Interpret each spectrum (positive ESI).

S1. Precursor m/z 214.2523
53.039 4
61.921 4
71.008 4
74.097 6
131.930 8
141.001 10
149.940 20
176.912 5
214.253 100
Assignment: Tentative composition C14H32N+. Retention 5.4 min.

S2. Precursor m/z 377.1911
74.060 81 C3H8NO+
86.096 11 C5H12N+
99.044 8 C5H7O2+
100.889 6
117.054 36 C5H9O3+
180.834 6
188.094 6
218.102 100 C9H16NO5+
219.107 6
233.150 8 C10H21N2O4+
245.114 11 C10H17N2O5+
251.313 6
331.184 11 C15H27N2O6+ (CH2O2 lost)
Assignment: Ion C16H29N2O8+, likely [M+H]+ of C16H28N2O8; structure open. (p = 0.77). Retention 1.6 min.

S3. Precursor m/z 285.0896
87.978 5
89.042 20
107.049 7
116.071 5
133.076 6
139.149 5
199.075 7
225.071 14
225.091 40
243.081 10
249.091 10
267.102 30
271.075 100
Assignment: Small ions: 133.076 C8H9N2+, 116.071 C5H10NO2+. Tentative formulas, best first: C20H13O2+ 0.43; C12H17N2O4S+ 0.35. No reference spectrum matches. Retention 3.2 min.

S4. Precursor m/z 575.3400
103.053 5
117.114 7 C4H13N4+
146.097 8 C10H12N+
157.838 6
166.842 5
206.118 100 C12H16NO2+
206.788 6
319.200 28 C18H27N2O3+
347.197 22 C19H27N2O4+
433.454 6
434.505 7
Assignment: Ion C30H47N4O7+, likely [M+H]+ of C30H46N4O7; structure open. (p = 0.77). Retention 4.5 min.

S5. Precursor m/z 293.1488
81.070 5 C6H9+
98.060 100 C5H8NO+
108.081 5 C7H10N+
120.081 13 C8H10N+
126.055 47 C6H8NO2+
168.102 17 C9H14NO2+
Assignment: Ion C15H21N2O4+, likely [M+H]+ of C15H20N2O4; structure open. (p = 0.84). Retention 3.3 min.

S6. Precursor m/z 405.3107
69.070 10 C5H9+
72.081 7 C4H10N+
114.092 22 C6H12NO+
126.918 5
135.081 6 C9H11O+
151.075 22 C9H11O2+
163.076 13 C10H11O2+
175.112 11 C12H15O+
242.901 7
245.239 6
265.216 7 C17H29O2+
275.201 21 C18H27O2+
354.383 6
405.312 100 C24H41N2O3+ (precursor)
Assignment: Tentative composition C24H41N2O3+. (p = 0.65). Retention 5.8 min.
Possible structures for C24H37NO3 [M+NH4]+ (probability): C=C1CCC2C(C)(C(=O)OC)CCCC2(C)C1CCc1ccoc1CN(C)C, p=0.10; other, p=0.90

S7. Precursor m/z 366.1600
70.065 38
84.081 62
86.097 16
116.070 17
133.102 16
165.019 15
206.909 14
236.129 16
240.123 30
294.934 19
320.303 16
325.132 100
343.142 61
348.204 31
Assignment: Small ions: 133.102 C10H13+, 116.070 C5H10NO2+, 86.097 C5H12N+, 84.081 C5H10N+, 70.065 C4H8N+. Formula: undetermined. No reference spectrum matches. Retention 2.4 min.

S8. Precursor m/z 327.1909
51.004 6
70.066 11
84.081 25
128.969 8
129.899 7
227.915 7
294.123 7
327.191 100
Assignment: Small ions: 84.081 C5H10N+, 70.066 C4H8N+. Formula: undetermined. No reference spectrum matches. Retention 0.9 min.

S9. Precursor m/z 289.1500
84.081 10 C5H10N+
84.960 5
86.096 10 C5H12N+
89.867 5
90.976 21
101.059 11 C5H9O2+
116.070 6 C5H10NO2+
133.032 5
134.141 4
189.102 31 C11H13N2O+
192.910 6
233.844 6
266.035 6
289.153 100 C14H22N2NaO3+ (precursor)
Assignment: Tentative composition C14H22N2NaO3+. Another ion of the same compound would help confirm this. (p = 0.69). Retention 2.6 min.

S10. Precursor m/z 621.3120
74.060 16 C3H8NO+
86.097 8 C5H12N+
116.071 31 C5H10NO2+
120.081 11 C8H10N+
218.102 100 C9H16NO5+
219.107 9
245.112 9 C10H17N2O5+
263.139 46 C14H19N2O3+
331.188 68 C15H27N2O6+
359.181 33 C16H27N2O7+
Assignment: Ion C30H45N4O10+, likely [M+H]+ of C30H44N4O10; structure open. (p = 0.81). Retention 3.5 min.

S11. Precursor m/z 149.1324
67.906 16
93.070 75 C7H9+ (C4H8 lost)
107.086 44 C8H11+ (C3H6 lost)
121.028 82
121.101 20 C9H13+ (C2H4 lost)
126.055 24
149.132 100 C11H17+ (precursor)
Assignment: Composition C11H17+; not identified further. (p = 1.00). Retention 8.0 min.

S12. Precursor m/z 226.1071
55.055 16 C4H7+
83.049 5 C5H7O+
84.960 6
90.977 100
91.054 19 C7H7+
101.060 19 C5H9O2+
126.055 54 C6H8NO2+
126.979 4
158.964 4
162.007 8
226.108 90 C11H16NO4+ (precursor)
Assignment: Tentative composition C11H16NO4+. This spectrum alone may not be enough to confirm it. (p = 0.84). Retention 5.3 min.

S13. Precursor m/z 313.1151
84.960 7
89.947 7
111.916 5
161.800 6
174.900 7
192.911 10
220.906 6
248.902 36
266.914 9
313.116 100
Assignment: Composition C15H18N2NaO4+; not identified further. Another ion of the same compound would help confirm this. Retention 3.3 min.

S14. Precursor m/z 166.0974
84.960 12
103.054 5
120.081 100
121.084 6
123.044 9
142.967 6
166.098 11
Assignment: Tentative composition C8H12N3O+. Another ion of the same compound would help confirm this. Retention 0.4 min.

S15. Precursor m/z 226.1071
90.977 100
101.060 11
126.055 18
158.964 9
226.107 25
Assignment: Tentative composition C11H16NO4+. This spectrum alone may not be enough to confirm it. Much of the strong signal is not assigned to this ion. Retention 6.3 min.

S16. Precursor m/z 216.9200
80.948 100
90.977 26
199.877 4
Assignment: Likely inorganic or metal-containing ion. (p = 0.65). Retention 9.5 min.

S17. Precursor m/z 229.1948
90.977 6
119.990 6
133.102 8 C10H13+ (C7H12 lost)
145.101 6 C11H13+ (C6H12 lost)
173.132 10 C13H17+ (C4H8 lost)
229.195 100 C17H25+ (precursor)
Assignment: Tentative composition C17H25+. (p = 0.79). Retention 7.9 min.

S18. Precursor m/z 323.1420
55.055 5 C4H7+
149.071 8 C8H9N2O+
154.086 7 C8H12NO2+
175.087 26 C10H11N2O+
182.081 23 C9H12NO3+
223.090 25 C11H15N2OS+
275.140 7 C15H19N2O3+ (CH4S lost)
295.165 10
323.143 100 C16H23N2O3S+ (precursor)
Assignment: Ion C16H23N2O3S+, likely [M+H]+ of C16H22N2O3S; structure open. (p = 0.70). Retention 4.2 min.
Possible structures for C16H22N2O3S [M+H]+ (probability): Glyhexamide, O=C(NC1CCCCC1)NS(=O)(=O)c1ccc2c(c1)CCC2, p=0.13; other, p=0.87

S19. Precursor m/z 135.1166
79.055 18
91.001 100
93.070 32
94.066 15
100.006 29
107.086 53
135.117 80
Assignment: Composition C10H15+; not identified further. Retention 8.0 min.

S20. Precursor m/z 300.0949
70.065 11 C4H8N+
84.081 7 C5H10N+
133.031 12
300.095 100 C13H15N3NaO4+ (precursor)
Assignment: Ion C13H15N3NaO4+, likely [M+Na]+ of C13H15N3O4; structure open. Another ion of the same compound would help confirm this. (p = 0.80). Retention 1.5 min.

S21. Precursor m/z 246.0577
124.086 10
204.048 11 C11H10NOS+ (C2H2O lost)
212.070 10 C13H10NO2+ (H2S lost)
228.048 11 C13H10NOS+ (H2O lost)
229.795 6
246.058 100 C13H12NO2S+ (precursor)
Assignment: Ion C13H12NO2S+, likely [M+H]+ of C13H11NO2S; structure open. (p = 0.76). Retention 3.9 min.
Possible structures for C13H11NO2S [M+H]+ (probability): 2-(2-aminophenyl)sulfanylbenzoic acid, Nc1ccccc1Sc1ccccc1C(=O)O, p=0.27; 2-[(4-Methylphenyl)thio]nicotinic acid, Cc1ccc(Sc2ncccc2C(=O)O)cc1, p=0.04; other, p=0.69

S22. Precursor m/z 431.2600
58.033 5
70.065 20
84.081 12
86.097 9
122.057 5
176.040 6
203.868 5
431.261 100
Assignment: Small ions: 86.097 C5H12N+, 84.081 C5H10N+, 70.065 C4H8N+. Formula: undetermined. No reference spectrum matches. Retention 2.8 min.

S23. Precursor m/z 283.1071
55.055 4 C4H7+
96.045 10 C5H6NO+
101.060 5 C5H9O2+
118.065 6 C8H8N+
144.081 12 C10H10N+
146.060 71 C9H8NO+
188.070 100 C11H10NO2+ (C5H5NO lost)
189.074 6
283.109 6 C16H15N2O3+ (precursor)
Assignment: Composition C16H15N2O3+; not identified further. A better scan would help confirm this. (p = 0.92). Retention 2.2 min.
Possible structures for C16H15N2O3 [M]+ (probability): O=C(O)C(Cc1c[nH]c2ccccc12)[n+]1cccc(O)c1 (in silico), p=0.18; other, p=0.82

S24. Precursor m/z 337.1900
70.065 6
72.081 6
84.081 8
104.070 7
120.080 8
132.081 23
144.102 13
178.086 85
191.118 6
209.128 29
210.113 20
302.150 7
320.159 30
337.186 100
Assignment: Small ions: 132.081 C9H10N+, 120.080 C8H10N+, 104.070 C4H10NO2+, 84.081 C5H10N+, 72.081 C4H10N+, 70.065 C4H8N+. Formula: undetermined. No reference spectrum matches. Retention 2.6 min.

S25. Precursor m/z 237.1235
55.055 47 C4H7+
83.049 23 C5H7O+
84.081 45 C5H10N+
101.060 100 C5H9O2+
112.076 23 C6H10NO+
122.060 30 C7H8NO+
122.071 27
138.055 39 C7H8NO2+ (C5H9NO lost)
139.086 59 C7H11N2O+ (C5H6O2 lost)
140.071 54 C7H10NO2+ (C5H7NO lost)
162.091 34 C10H12NO+ (C2H5NO2 lost)
167.070 27 C9H11O3+ (C3H6N2 lost)
221.127 29
222.111 23
Assignment: Tentative composition C12H17N2O3+. (p = 0.53). Retention 0.4 min.

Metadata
Species: Rattus norvegicus
MS platform: Q Exactive
Preparation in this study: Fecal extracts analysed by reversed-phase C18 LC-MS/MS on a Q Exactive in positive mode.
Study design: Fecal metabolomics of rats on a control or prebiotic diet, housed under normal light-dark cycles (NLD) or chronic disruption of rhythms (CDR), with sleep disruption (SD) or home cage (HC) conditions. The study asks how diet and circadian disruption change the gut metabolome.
Run details: treatment: prebiotic diet; material: feces
Project: ONR Primary - Rat - fecal
